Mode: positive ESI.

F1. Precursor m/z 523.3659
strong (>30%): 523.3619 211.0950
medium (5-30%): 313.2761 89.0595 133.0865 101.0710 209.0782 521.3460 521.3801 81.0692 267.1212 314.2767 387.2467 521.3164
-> Small ions: 133.0865 C6H13O3+, 101.0710 C4H9N2O+, 89.0595 C4H9O2+. Often a marker: 133.0865 (polyethylene glycol unit), 89.0595 (polyethylene glycol unit); isomers are possible. No formula scored well. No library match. Retention 50.0 min.

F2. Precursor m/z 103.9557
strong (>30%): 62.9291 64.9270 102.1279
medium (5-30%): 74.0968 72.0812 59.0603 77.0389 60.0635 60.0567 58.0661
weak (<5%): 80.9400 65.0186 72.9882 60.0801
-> No formula scored well. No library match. Retention 50.1 min.

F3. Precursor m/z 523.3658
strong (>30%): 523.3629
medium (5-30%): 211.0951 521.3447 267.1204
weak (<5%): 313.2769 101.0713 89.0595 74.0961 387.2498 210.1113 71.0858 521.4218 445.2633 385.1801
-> Small ions: 101.0713 C4H9N2O+, 89.0595 C4H9O2+, 74.0961 C4H12N+, 71.0858 C5H11+. Often a marker: 89.0595 (polyethylene glycol unit); isomers are possible. No formula scored well. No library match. Retention 50.2 min.

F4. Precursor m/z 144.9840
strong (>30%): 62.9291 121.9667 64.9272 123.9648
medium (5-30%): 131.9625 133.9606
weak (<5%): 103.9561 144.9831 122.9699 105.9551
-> Reads as inorganic or metal-containing ion. Retention 50.2 min.

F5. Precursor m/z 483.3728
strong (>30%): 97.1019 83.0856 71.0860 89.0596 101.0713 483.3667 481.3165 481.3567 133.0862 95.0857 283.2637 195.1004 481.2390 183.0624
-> Small ions: 101.0713 C4H9N2O+, 97.1019 C7H13+, 95.0857 C7H11+, 89.0596 C4H9O2+, 83.0856 C6H11+, 71.0860 C5H11+. Often a marker: 89.0596 (polyethylene glycol unit); isomers are possible. No formula scored well. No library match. Retention 50.2 min.

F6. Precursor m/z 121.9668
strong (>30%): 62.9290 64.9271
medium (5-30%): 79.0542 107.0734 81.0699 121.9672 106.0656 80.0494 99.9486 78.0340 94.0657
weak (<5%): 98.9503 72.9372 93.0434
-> No formula scored well. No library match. Retention 50.0 min.

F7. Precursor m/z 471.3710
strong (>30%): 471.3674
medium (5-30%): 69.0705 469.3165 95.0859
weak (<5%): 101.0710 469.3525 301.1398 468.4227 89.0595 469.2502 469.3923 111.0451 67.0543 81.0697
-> Small ions: 111.0451 C6H7O2+, 101.0710 C4H9N2O+, 95.0859 C7H11+, 89.0595 C4H9O2+, 81.0697 C6H9+, 69.0705 C5H9+, 67.0543 C5H7+. Often a marker: 89.0595 (polyethylene glycol unit); isomers are possible. No formula scored well. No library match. Retention 50.3 min.

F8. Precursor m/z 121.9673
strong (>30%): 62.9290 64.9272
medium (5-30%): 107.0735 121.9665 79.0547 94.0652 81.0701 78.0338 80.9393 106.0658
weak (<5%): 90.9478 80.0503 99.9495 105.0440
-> No formula scored well. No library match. Retention 50.0 min.

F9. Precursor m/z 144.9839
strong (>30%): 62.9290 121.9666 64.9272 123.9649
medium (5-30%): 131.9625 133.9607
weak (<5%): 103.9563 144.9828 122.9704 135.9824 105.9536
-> Reads as inorganic or metal-containing ion. Retention 50.0 min.

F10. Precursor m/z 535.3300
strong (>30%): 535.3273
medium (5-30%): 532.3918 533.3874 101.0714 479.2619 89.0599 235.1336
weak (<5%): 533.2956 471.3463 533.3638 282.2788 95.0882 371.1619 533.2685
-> Small ions: 101.0714 C4H9N2O+, 89.0599 C4H9O2+. Often a marker: 89.0599 (polyethylene glycol unit); isomers are possible. No formula scored well. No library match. Retention 50.1 min.

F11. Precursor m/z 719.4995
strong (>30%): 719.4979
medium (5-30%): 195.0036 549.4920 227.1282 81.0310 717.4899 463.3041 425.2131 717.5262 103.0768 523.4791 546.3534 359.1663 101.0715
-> Small ions: 101.0715 C4H9N2O+. No formula scored well. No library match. Retention 50.3 min.

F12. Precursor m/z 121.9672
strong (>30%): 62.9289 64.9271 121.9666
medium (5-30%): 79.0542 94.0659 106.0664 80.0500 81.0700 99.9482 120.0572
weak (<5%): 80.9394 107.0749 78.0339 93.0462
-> No formula scored well. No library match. Retention 50.2 min.

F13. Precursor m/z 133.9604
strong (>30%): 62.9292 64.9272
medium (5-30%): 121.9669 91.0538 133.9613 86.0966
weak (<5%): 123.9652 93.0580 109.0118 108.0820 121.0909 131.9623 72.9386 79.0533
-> Reads as inorganic or metal-containing ion. Retention 50.3 min.

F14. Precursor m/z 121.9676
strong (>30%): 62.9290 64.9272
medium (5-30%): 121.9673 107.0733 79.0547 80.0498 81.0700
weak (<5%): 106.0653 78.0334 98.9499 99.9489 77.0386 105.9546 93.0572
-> No formula scored well. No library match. Retention 50.1 min.

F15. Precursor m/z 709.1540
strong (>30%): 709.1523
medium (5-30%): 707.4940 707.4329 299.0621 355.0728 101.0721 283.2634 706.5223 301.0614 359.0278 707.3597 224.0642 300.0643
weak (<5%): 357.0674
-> Small ions: 101.0721 C4H9N2O+. No formula scored well. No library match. Retention 50.0 min.

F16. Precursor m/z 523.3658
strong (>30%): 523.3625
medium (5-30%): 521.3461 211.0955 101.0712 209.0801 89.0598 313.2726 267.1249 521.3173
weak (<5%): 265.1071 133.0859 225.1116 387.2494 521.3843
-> Small ions: 101.0712 C4H9N2O+, 89.0598 C4H9O2+. Often a marker: 89.0598 (polyethylene glycol unit); isomers are possible. No formula scored well. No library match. Retention 50.2 min.

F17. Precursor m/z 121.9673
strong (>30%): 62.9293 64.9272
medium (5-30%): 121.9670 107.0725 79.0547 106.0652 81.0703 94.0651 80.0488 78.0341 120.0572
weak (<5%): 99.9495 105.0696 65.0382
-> No formula scored well. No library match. Retention 50.1 min.

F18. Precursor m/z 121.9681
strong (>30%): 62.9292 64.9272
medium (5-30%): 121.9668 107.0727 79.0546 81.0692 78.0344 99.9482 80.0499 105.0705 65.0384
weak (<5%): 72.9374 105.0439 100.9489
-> No formula scored well. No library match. Retention 50.0 min.

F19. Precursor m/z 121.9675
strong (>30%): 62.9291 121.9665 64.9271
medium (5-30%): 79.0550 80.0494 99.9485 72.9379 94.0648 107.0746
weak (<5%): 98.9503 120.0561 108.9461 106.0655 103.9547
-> No formula scored well. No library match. Retention 50.0 min.

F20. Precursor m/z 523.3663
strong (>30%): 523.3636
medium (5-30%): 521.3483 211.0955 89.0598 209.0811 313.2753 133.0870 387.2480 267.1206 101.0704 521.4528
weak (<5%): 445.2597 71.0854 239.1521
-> Small ions: 133.0870 C6H13O3+, 101.0704 C4H9N2O+, 89.0598 C4H9O2+, 71.0854 C5H11+. Often a marker: 133.0870 (polyethylene glycol unit), 89.0598 (polyethylene glycol unit); isomers are possible. No formula scored well. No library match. Retention 50.2 min.

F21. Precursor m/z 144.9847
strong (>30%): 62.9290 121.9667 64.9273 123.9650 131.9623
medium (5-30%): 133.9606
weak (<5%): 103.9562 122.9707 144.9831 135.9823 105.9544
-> Reads as inorganic or metal-containing ion. Retention 50.2 min.

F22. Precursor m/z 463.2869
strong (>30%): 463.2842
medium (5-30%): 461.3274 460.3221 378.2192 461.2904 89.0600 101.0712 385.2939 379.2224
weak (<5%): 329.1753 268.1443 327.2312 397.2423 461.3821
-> Small ions: 101.0712 C4H9N2O+, 89.0600 C4H9O2+. Often a marker: 89.0600 (polyethylene glycol unit); isomers are possible. No formula scored well. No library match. Retention 50.3 min.

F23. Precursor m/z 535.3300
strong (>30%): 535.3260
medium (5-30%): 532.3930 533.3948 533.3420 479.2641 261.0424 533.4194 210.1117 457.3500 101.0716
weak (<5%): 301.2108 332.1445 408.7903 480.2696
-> Small ions: 101.0716 C4H9N2O+. No formula scored well. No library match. Retention 50.0 min.

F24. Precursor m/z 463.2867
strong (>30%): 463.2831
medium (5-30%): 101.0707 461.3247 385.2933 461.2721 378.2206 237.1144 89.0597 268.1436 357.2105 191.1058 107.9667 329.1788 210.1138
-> Small ions: 101.0707 C4H9N2O+, 89.0597 C4H9O2+. Often a marker: 89.0597 (polyethylene glycol unit); isomers are possible. No formula scored well. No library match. Retention 50.3 min.

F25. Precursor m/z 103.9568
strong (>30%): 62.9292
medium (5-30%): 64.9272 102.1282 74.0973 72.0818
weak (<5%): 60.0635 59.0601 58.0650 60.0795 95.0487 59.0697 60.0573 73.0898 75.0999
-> No formula scored well. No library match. Retention 50.2 min.

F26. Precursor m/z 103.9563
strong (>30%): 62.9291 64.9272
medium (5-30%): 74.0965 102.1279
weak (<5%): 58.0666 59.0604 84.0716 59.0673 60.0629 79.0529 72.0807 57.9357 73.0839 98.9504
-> No formula scored well. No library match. Retention 50.1 min.

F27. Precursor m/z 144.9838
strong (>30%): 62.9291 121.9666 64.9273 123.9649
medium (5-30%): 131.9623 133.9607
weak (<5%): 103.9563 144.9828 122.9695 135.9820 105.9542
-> Reads as inorganic or metal-containing ion. Retention 50.2 min.

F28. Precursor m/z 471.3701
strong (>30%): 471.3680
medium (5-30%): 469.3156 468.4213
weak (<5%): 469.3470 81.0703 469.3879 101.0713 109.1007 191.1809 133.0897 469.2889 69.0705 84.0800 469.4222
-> Small ions: 109.1007 C8H13+, 101.0713 C4H9N2O+, 84.0800 C5H10N+, 81.0703 C6H9+, 69.0705 C5H9+. Often a marker: 84.0800 (lysine or pipecolate immonium); isomers are possible. No formula scored well. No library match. Retention 50.3 min.

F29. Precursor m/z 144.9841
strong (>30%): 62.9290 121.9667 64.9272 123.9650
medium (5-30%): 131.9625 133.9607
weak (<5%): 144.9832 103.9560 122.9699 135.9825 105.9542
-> Reads as inorganic or metal-containing ion. Retention 50.1 min.

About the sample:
Mass spectrometer: maXis
Study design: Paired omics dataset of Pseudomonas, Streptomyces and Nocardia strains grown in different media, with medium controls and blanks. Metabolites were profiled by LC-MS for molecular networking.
Run type: blank
Data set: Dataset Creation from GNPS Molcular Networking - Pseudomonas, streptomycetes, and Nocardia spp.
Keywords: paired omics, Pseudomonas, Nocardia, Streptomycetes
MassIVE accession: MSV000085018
